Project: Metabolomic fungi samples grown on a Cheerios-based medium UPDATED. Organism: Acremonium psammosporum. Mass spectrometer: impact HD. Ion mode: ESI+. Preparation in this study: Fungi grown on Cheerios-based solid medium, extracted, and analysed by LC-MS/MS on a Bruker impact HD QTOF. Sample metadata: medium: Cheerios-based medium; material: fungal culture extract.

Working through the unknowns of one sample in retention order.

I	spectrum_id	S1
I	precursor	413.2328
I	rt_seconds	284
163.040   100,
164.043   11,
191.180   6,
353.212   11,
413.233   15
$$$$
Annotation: Neutral losses: C2H4O2 to 353.212. Assigned ions: 353.212 C23H29O3+, 191.180 C14H23+, 163.040 C9H7O3+. [M+H-H2O]+ of C25H34O6; a weak lead is Stachybotrysin B, CC(=O)OC1CCC2(C)C(CCC(C)C23Cc2c(O)cc(CO)c(C=O)c2O3)C1(C)C or something close to it. Confidence 0.61.
Structure candidates for C25H34O6 [M+H-H2O]+, most likely first: Stachybotrysin B, CC(=O)OC1CCC2(C)C(CCC(C)C23Cc2c(O)cc(CO)c(C=O)c2O3)C1(C)C (6%); Myrothecisin C, CC(=O)OC1CC=C2C(CCC(C)C2(C)Cc2c(O)cc(CO)c(C=O)c2O)C1(C)C (5%); not listed (89%)

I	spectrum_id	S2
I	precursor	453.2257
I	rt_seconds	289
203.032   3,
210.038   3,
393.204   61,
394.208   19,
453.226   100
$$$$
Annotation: Neutral losses: C2H4O2 to 393.204. Main product ions: 393.204 C23H30NaO4+, 203.032 C9H8NaO4+. C25H34NaO6+; most likely C25H34O6 as [M+Na]+. No structure assigned. Confidence 0.77.

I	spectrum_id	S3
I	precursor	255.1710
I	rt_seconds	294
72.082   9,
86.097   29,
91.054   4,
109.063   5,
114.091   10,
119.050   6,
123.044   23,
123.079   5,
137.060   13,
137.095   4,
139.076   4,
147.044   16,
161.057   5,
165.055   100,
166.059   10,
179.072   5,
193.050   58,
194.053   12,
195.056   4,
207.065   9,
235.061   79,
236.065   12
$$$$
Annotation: Ion formula probably C13H23N2O3+. A better scan would help confirm this. Some main peaks are unassigned, so the spectrum may be mixed.

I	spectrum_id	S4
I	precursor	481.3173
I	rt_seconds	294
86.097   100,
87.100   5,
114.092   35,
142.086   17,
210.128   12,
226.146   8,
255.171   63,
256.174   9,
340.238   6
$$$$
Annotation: Main product ions: 255.171 C13H23N2O3+, 86.097 C5H12N+. [M+H]+ of C28H40N4O3; a weak lead is Terpeptin, CC(=O)NC(C(=O)N(C)C(C(=O)NC=Cc1c(CC=C(C)C)[nH]c2ccccc12)C(C)C)C(C)C or something close to it. Confidence 0.61.
Structure candidates for C28H40N4O3 [M+H]+, most likely first: Terpeptin, CC(=O)NC(C(=O)N(C)C(C(=O)NC=Cc1c(CC=C(C)C)[nH]c2ccccc12)C(C)C)C(C)C (61%); not listed (39%)

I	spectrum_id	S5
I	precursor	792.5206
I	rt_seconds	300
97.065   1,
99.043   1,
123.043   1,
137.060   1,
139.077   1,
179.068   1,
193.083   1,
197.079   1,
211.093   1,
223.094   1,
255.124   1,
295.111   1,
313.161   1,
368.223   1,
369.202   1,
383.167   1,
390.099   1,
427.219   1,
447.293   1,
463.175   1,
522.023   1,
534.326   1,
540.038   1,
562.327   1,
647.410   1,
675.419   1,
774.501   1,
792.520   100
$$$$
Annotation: [M+Na]+ of C38H71N7O9; a weak lead is CCCCCCCC(=O)NCC(=O)NC(C)C(=O)NC(CC(C)C)C(=O)NC(C)(C)C(=O)NC(CO)C(=O)NC(C(=O)NC(CO)CC(C)C)C(C)CC or something close to it. This ion alone may not settle the call. Confidence 0.51.

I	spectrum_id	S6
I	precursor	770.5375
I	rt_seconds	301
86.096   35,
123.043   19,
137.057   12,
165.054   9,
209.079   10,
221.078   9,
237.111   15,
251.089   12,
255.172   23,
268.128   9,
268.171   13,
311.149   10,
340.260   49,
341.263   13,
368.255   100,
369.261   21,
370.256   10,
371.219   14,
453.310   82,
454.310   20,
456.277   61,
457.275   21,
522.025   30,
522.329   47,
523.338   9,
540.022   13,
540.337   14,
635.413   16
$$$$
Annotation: [M+H]+ of C38H71N7O9; a weak lead is CCCCCCCC(=O)NCC(=O)NC(C)C(=O)NC(CC(C)C)C(=O)NC(C)(C)C(=O)NC(CO)C(=O)NC(C(=O)NC(CO)CC(C)C)C(C)CC or something close to it. A better scan would help confirm this. Confidence 0.51.
Structure candidates for C38H71N7O9 [M+H]+, most likely first: CCCCCCCC(=O)NCC(=O)NC(C)C(=O)NC(CC(C)C)C(=O)NC(C)(C)C(=O)NC(CO)C(=O)NC(C(=O)NC(CO)CC(C)C)C(C)CC (19%); not listed (81%)

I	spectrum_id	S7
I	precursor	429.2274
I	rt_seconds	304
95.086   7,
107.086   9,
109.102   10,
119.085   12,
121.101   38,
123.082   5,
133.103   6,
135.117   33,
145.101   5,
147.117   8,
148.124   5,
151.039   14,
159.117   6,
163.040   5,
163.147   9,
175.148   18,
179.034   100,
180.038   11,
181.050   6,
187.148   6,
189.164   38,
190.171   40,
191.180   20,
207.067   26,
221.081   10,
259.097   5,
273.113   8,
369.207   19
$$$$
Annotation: Neutral losses: C2H4O2 to 369.207. Main product ions: 189.164 C14H21+, 179.034 C9H7O4+, 135.117 C10H15+, 121.101 C9H13+. [M+H]+ of C25H32O6; a weak lead is CC(=O)OC1CCC2(C)C(CCC(C)C23Cc2c(O)cc4c(c2O3)COC4=O)C1(C)C or something close to it. Confidence 0.67.

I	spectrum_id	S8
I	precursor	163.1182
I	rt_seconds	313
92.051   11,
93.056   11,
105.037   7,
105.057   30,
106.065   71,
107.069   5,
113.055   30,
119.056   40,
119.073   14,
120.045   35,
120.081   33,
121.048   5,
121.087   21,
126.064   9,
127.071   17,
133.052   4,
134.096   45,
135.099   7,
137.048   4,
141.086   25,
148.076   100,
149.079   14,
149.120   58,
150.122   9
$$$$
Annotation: Formula: undetermined. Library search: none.
